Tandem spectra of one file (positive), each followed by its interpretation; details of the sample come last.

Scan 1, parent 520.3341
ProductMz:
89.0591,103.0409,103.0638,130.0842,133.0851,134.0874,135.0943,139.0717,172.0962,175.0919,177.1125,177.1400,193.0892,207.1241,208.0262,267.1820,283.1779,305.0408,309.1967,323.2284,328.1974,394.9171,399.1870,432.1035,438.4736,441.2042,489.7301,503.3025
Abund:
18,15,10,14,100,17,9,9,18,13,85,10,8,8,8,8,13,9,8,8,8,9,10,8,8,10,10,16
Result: [M+NH4]+ of C22H46O12, probably undecaethylene glycol, OCCOCCOCCOCCOCCOCCOCCOCCOCCOCCOCCO. Class: Organooxygen compounds. Elutes at 1.5 min.
Possible structures for C22H46O12 [M+NH4]+ (probability): 0.83 undecaethylene glycol, OCCOCCOCCOCCOCCOCCOCCOCCOCCOCCOCCO; 0.17 not listed
Fragment ions: m/z 89.0591 C4H9O2+; m/z 133.0851 C6H13O3+; m/z 172.0962 C8H14NO3+; m/z 177.1125 C8H17O4+; m/z 207.1241 C9H19O5+; m/z 267.1820 C12H27O6+; m/z 328.1974 C13H30NO8+; m/z 503.3025 C22H47O12+ loss of NH3

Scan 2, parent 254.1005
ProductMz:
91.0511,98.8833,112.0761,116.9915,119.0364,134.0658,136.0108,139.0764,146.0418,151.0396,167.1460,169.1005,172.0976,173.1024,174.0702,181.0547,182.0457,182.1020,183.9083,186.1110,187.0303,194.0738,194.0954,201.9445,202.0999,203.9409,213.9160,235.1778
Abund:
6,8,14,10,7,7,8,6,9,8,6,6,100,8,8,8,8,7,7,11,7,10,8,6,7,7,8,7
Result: Tentative formulas, best first: C12H16NO5+ (score 0.18, explains 39%). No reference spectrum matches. Elutes at 1.5 min.

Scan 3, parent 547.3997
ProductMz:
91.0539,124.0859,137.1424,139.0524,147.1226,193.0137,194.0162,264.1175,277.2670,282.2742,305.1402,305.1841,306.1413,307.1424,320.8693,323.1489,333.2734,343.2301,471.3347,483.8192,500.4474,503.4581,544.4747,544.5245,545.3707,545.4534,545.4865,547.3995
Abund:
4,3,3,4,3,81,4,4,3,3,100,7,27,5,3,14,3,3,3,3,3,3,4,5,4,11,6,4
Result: Likely formula C33H54O6 ([M+H]+, ion C33H55O6+). Elutes at 2.9 min.
Possible structures for C33H54O6 [M+H]+ (probability): 0.27 Tris(2-ethylhexyl)trimellitate, CCCCC(CC)COC(=O)c1ccc(C(=O)OCC(CC)CCCC)c(C(=O)OCC(CC)CCCC)c1; 0.19 trioctyl benzene-1,2,4-tricarboxylate, CCCCCCCCOC(=O)c1ccc(C(=O)OCCCCCCCC)c(C(=O)OCCCCCCCC)c1; 0.05 tris(6-methylheptyl) benzene-1,2,4-tricarboxylate, CC(C)CCCCCOC(=O)c1ccc(C(=O)OCCCCCC(C)C)c(C(=O)OCCCCCC(C)C)c1; 0.04 trioctan-2-yl benzene-1,2,4-tricarboxylate, CCCCCCC(C)OC(=O)c1ccc(C(=O)OC(C)CCCCCC)c(C(=O)OC(C)CCCCCC)c1; 0.45 not listed
Fragment ions: m/z 193.0137 C9H5O5+; m/z 305.1402 C17H21O5+; m/z 323.1489 C17H23O6+; m/z 547.3995 C33H55O6+ (precursor)

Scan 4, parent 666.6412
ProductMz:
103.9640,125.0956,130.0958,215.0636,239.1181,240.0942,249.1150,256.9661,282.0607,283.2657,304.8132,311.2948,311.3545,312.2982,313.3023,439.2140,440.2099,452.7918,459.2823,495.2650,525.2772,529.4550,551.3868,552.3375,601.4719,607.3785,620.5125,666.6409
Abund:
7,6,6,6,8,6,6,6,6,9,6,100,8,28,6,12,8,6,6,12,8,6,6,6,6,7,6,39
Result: Tentative composition C42H84NO4+. Elutes at 3.1 min.
Fragment ions: m/z 125.0956 C8H13O+; m/z 283.2657 C18H35O2+; m/z 311.2948 C20H39O2+; m/z 666.6409 C42H84NO4+ (precursor)

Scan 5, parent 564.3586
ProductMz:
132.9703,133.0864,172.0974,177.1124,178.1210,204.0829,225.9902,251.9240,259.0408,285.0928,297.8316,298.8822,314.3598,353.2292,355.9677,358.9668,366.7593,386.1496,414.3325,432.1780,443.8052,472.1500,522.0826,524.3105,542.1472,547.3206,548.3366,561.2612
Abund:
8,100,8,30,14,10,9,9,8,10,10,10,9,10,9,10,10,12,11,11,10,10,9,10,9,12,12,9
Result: [M+NH4]+ of C24H50O13, probably dodecaethylene glycol, OCCOCCOCCOCCOCCOCCOCCOCCOCCOCCOCCOCCO. Elutes at 5.4 min.
Possible structures for C24H50O13 [M+NH4]+ (probability): 0.83 dodecaethylene glycol, OCCOCCOCCOCCOCCOCCOCCOCCOCCOCCOCCOCCO; 0.17 not listed
Fragment ions: m/z 133.0864 C6H13O3+; m/z 172.0974 C8H14NO3+; m/z 177.1124 C8H17O4+; m/z 178.1210 C11H16NO+; m/z 204.0829 C15H10N+

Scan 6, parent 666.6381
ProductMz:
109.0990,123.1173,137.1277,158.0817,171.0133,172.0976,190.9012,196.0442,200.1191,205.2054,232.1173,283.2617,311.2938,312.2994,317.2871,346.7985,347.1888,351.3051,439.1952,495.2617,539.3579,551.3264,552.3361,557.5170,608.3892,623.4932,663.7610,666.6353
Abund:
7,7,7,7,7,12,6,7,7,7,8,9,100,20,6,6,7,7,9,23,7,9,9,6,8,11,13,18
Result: Tentative composition C42H84NO4+. Elutes at 11.1 min.
Possible structures for C42H84NO4 [M]+ (probability): 0.10 dimethylbis[2-(octadecanoyloxy)ethyl]azanium, CCCCCCCCCCCCCCCCCC(=O)OCC[N+](C)(C)CCOC(=O)CCCCCCCCCCCCCCCCC; 0.90 not listed
Fragment ions: m/z 123.1173 C9H15+; m/z 158.0817 C7H12NO3+; m/z 172.0976 C8H14NO3+; m/z 283.2617 C18H35O2+; m/z 311.2938 C20H39O2+; m/z 317.2871 C22H37O+; m/z 351.3051 C26H39+; m/z 666.6353 C42H84NO4+ (precursor)

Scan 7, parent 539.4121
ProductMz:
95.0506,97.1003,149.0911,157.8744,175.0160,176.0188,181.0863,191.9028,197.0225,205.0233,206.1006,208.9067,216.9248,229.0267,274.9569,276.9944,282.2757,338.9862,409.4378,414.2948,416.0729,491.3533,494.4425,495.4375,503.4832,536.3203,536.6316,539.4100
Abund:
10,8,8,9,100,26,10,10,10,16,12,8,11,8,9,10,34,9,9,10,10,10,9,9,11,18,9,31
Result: Small ions: 97.1003 C7H13+. No confident formula. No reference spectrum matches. Elutes at 11.1 min.

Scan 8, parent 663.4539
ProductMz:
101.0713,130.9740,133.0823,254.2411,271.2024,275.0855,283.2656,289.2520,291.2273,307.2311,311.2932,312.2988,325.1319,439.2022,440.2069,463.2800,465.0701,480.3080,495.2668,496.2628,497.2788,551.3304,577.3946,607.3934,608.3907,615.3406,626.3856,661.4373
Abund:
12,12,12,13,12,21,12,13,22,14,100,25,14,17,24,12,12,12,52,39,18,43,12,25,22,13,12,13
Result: Tentative composition C42H64O4P+. Elutes at 14.9 min.

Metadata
Mass spectrometer: maXis
Run type: blank
Study: Cave Bacteria Metabolic Profiling
Keywords: Cave Bacteria
